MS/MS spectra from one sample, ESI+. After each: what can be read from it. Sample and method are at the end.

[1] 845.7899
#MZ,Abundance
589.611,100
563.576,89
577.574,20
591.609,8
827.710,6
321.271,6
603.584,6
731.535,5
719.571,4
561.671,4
Ion formula probably C55H105O5+. A better scan would help confirm this. Observed at 4268 s.

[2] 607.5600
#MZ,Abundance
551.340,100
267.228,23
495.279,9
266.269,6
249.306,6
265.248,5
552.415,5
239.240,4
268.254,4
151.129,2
Ion formula probably C39H75O4+. A better scan would help confirm this. Observed at 4319 s.

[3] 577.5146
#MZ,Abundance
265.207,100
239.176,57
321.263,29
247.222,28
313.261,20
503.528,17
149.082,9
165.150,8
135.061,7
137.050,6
Ion formula probably C37H69O4+. Observed at 4274 s.

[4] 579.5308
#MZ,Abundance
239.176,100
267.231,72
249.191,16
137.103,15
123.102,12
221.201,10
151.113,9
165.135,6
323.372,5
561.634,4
Ion formula C37H71O4+; adduct and structure open. A better scan would help confirm this. Observed at 4289 s.

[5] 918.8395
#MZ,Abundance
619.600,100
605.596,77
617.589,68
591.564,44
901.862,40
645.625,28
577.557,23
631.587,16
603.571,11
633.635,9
Ion formula probably C58H112NO6+. A better scan would help confirm this. Observed at 4247 s.

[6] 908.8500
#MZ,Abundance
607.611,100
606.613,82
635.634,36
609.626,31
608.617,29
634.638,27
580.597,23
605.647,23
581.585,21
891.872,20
Ion formula probably C57H112NO6+. What was isolated is the M+2 isotope of that ion. Observed at 4299 s.

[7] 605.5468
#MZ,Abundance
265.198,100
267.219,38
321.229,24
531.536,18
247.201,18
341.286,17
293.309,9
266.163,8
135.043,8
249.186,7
Ion formula probably C39H73O4+. Observed at 4282 s.

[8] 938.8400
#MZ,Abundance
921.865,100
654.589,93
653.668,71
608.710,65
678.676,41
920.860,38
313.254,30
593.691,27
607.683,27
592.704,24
Ion formula probably C61H110NO5+. What was isolated is the M+2 isotope of that ion. Observed at 4223 s.

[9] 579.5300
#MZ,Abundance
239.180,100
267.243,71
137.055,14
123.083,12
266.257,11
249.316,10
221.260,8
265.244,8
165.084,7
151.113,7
Ion formula C37H71O4+; adduct and structure open. A better scan would help confirm this. Observed at 4231 s.

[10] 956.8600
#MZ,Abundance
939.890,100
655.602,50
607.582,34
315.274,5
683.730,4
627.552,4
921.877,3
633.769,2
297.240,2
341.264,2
Ion formula probably C61H114NO6+. Some main peaks are unassigned, so the spectrum may be mixed. Observed at 4278 s.

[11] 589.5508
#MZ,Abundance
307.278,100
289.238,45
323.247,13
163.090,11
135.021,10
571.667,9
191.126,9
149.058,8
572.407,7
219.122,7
Ion formula probably C39H73O3+. A better scan would help confirm this. Some main peaks are unassigned, so the spectrum may be mixed. Observed at 4254 s.

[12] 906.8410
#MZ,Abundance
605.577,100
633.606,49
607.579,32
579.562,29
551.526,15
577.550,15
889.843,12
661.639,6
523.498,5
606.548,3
Ion formula probably C57H112NO6+. A better scan would help confirm this. Observed at 4296 s.

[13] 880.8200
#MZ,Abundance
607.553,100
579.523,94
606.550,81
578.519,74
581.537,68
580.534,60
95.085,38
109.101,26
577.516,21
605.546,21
Ion formula probably C55H108NO6+. What was isolated is the M+2 isotope of that ion. Observed at 4223 s.

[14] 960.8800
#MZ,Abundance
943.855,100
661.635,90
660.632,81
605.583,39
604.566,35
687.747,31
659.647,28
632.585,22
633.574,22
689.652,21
Precursor loses NH3 to 943.855. Ion formula probably C61H116NO6+. What was isolated is the M+2 isotope of that ion. Observed at 4284 s.

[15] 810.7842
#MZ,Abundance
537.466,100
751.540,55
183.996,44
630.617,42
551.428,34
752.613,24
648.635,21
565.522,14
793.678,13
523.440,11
Ion formula probably C51H104NO5+. A better scan would help confirm this. Some main peaks are unassigned, so the spectrum may be mixed. Observed at 4306 s.

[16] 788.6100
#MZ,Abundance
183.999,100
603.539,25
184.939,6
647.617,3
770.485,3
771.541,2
A weak lead: PC 36:1, C44H86NO8P, [M+H]+. A better scan would help confirm this. Observed at 4215 s.

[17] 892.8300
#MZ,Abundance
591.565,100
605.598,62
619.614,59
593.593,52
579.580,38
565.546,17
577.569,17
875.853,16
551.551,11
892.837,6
Ion formula probably C56H110NO6+. A better scan would help confirm this. Observed at 4260 s.

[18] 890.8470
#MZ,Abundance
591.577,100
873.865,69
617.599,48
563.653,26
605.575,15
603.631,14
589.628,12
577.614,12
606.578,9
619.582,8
Ion formula probably C57H112NO5+. Observed at 4326 s.

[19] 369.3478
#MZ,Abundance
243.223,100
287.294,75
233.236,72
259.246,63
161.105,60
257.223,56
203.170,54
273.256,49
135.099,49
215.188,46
Ion formula probably C27H45+. A better scan would help confirm this. Some main peaks are unassigned, so the spectrum may be mixed. Observed at 4244 s.

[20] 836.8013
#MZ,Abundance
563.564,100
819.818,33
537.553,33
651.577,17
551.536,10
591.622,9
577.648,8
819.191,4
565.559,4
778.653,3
Ion formula probably C53H106NO5+. A better scan would help confirm this. Observed at 4266 s.

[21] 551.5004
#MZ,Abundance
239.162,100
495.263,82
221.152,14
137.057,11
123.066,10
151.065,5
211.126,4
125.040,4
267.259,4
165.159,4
Ion formula C35H67O4+; adduct and structure open. Likely class: Glycerolipids. A better scan would help confirm this. Observed at 4283 s.

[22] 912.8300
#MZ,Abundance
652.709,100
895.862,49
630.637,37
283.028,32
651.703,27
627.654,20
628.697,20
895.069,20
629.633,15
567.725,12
Ion formula probably C59H110NO5+. A better scan would help confirm this. Observed at 4236 s.

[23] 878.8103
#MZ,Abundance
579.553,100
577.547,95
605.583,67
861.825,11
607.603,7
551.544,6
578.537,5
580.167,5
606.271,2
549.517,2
Ion formula probably C55H108NO6+. A better scan would help confirm this. Observed at 4281 s.

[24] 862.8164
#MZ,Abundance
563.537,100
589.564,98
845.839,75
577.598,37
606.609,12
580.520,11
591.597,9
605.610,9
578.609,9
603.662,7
Ion formula probably C55H108NO5+. A better scan would help confirm this. Observed at 4253 s.

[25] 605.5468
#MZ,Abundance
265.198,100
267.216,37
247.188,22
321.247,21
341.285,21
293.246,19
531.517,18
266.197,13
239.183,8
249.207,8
Ion formula C39H73O4+; adduct and structure open. A better scan would help confirm this. Observed at 4218 s.

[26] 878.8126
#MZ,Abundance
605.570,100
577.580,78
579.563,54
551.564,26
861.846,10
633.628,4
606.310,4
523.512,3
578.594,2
Ion formula C55H108NO6+; adduct and structure open. A better scan would help confirm this. Observed at 4217 s.

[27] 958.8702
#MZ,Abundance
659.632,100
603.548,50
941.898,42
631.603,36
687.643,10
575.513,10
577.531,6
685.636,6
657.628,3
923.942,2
Ion formula C61H116NO6+; adduct and structure open. A better scan would help confirm this. Observed at 4270 s.

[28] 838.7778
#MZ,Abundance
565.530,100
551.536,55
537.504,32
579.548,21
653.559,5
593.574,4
Ion formula probably C52H104NO6+. A better scan would help confirm this. Observed at 4246 s.

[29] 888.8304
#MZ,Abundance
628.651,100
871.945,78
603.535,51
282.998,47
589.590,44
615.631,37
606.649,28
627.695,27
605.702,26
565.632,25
Ion formula probably C57H110NO5+. Observed at 4312 s.

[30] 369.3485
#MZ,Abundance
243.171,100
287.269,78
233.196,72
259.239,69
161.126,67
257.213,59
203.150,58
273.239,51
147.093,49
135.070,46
Ion formula C27H45+; adduct and structure open. A better scan would help confirm this. Some main peaks are unassigned, so the spectrum may be mixed. Observed at 4327 s.

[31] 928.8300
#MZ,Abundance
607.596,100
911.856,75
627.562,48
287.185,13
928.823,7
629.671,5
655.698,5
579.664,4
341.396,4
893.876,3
Ion formula probably C59H110NO6+. Observed at 4240 s.

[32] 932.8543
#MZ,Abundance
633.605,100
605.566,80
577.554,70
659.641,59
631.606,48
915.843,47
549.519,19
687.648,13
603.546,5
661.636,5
Ion formula C59H114NO6+; adduct and structure open. A better scan would help confirm this. Observed at 4273 s.

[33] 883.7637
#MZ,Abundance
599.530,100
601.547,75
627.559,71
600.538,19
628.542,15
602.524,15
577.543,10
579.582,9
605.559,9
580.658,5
Ion formula C55H104NaO6+; adduct and structure open. A better scan would help confirm this. Observed at 4243 s.

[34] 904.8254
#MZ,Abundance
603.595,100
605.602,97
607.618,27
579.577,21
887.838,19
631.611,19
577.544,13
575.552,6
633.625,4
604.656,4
Ion formula probably C57H110NO6+. A better scan would help confirm this. Observed at 4262 s.

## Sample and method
Organism: Homo sapiens
MS platform: LTQ Orbitrap Velos
Preparation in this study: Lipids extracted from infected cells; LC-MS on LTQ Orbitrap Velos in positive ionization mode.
Sample metadata: treatment: icSARS-CoV infection; strain: 2B4; method: lipidomics, positive ionization, LTQ Orbitrap Velos; time: 0 h post-infection; material: cells; dose: MOI 5
Project: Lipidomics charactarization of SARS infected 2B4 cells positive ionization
